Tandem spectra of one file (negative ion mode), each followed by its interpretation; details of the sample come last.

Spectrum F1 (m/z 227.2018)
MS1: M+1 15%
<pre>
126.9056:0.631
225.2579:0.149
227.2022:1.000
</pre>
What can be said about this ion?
The ion is C14H27O2-. A better scan would help confirm this. RT = 1181 s CE 77.

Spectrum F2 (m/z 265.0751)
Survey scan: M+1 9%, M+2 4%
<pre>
59.0140:1.000 [C2H3O2-]
79.9576:0.118
96.9603:0.358 [HO4S-]
153.1678:0.052
</pre>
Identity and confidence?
Likely formula C10H18O6S ([M-H]-, ion C10H17O6S-). A better scan would help confirm this. (p = 0.72). RT = 1181 s CE 77.

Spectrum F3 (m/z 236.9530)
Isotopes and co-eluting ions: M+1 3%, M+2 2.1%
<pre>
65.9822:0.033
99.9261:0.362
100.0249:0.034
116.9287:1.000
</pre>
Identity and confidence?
Likely inorganic or metal-containing ion. A better scan would help confirm this. (p = 0.78). RT = 1182 s CE 77.

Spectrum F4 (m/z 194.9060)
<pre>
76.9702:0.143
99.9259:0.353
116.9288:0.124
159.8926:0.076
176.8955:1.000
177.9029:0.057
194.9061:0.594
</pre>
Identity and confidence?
Likely inorganic or metal-containing ion. (p = 0.80). RT = 1182 s CE 77.

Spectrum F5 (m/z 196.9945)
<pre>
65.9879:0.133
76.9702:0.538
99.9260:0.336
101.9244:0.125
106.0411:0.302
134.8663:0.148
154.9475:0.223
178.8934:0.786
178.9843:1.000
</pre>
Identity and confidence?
Likely inorganic or metal-containing ion. (p = 0.80) The spectrum may be mixed. RT = 1183 s CE 77.

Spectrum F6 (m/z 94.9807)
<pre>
46.9951:0.026
53.0804:0.029
76.9702:1.000 [CHO2S- (loss of H2O)]
82.0051:0.025
94.9808:0.362 [CH3O3S- (precursor)]
</pre>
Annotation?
The ion is CH3O3S-. A better scan would help confirm this. (p = 0.94). RT = 1183 s CE 77.
Chance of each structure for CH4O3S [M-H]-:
C=S(=O)(O)O 0.05
Methanesulfonic acid, CS(=O)(=O)O 0.05
something else 0.90

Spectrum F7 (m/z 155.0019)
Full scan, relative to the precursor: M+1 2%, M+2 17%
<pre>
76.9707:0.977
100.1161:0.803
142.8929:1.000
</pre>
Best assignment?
Ion formula probably C3H7O5S-. A better scan would help confirm this. RT = 1184 s CE 77.

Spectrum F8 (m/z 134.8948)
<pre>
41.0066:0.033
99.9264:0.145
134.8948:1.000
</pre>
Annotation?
Likely inorganic or metal-containing ion. A better scan would help confirm this. (p = 0.78) The spectrum may be mixed. RT = 1184 s CE 77.

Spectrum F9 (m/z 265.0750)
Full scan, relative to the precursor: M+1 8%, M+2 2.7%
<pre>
59.0139:1.000 [C2H3O2-]
78.9649:0.062
79.9577:0.089
96.9601:0.323 [HO4S-]
</pre>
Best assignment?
The ion is C10H17O6S-. A better scan would help confirm this. (p = 0.91). RT = 1184 s CE 77.

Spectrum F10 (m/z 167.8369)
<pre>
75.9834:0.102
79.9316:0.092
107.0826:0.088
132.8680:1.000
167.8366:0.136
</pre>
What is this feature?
Likely inorganic or metal-containing ion. (p = 0.65). RT = 1184 s CE 77.

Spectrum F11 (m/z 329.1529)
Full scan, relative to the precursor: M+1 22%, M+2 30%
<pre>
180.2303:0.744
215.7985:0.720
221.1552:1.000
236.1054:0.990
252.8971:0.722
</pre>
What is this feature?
Ion formula probably C17H26ClO4-. Much of the strong signal is not assigned to this ion. RT = 1185 s CE 77.

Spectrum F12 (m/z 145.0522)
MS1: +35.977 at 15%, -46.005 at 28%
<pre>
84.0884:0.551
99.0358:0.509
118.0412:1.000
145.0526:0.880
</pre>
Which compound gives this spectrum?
The ion is C7H5N4-. RT = 1185 s CE 77.

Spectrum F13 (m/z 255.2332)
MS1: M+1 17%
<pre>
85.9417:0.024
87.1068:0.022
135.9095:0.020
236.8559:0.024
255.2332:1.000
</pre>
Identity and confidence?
The ion is C16H31O2-. RT = 1185 s CE 77.

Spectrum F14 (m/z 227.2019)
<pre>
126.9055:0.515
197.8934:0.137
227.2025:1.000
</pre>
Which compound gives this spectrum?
The ion is C14H27O2-. A better scan would help confirm this. The spectrum may be mixed. RT = 1185 s CE 77.

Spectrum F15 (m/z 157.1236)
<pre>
53.9467:0.198
59.0138:0.905 [C2H3O2- (loss of C7H14)]
130.0413:0.373
157.1237:1.000 [C9H17O2- (precursor)]
</pre>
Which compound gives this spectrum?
Likely formula C9H18O2 ([M-H]-, ion C9H17O2-). (p = 0.86) The spectrum may be mixed. RT = 1185 s CE 77.
Chance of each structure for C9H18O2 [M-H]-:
Heptyl acetate, CCCCCCCOC(C)=O 0.28
something else 0.72

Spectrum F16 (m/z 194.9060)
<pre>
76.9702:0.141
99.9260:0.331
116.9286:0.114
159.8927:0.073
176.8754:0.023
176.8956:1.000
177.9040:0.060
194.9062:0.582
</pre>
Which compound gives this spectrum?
Likely inorganic or metal-containing ion. (p = 0.80). RT = 1186 s CE 77.

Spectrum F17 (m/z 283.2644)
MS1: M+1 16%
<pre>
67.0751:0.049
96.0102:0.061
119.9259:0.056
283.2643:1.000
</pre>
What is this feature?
The ion is C18H35O2-. RT = 1186 s CE 77.

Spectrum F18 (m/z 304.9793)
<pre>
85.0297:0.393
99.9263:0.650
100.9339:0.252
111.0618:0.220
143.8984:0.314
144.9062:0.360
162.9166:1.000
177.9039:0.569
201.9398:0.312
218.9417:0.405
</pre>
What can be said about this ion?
Likely inorganic or metal-containing ion. (p = 0.80). RT = 1186 s CE 77.

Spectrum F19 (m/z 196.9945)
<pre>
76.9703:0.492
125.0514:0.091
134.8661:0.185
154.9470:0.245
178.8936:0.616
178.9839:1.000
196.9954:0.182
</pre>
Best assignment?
Likely inorganic or metal-containing ion. (p = 0.80). RT = 1186 s CE 77.

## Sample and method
Sample origin: Escherichia coli
Instrument: Thermo Orbitrap Exploris 240
Material: bacterial cell pellet
Dose: 4x MIC
Time: 2 h
Strain: clinical isolate
Dataset: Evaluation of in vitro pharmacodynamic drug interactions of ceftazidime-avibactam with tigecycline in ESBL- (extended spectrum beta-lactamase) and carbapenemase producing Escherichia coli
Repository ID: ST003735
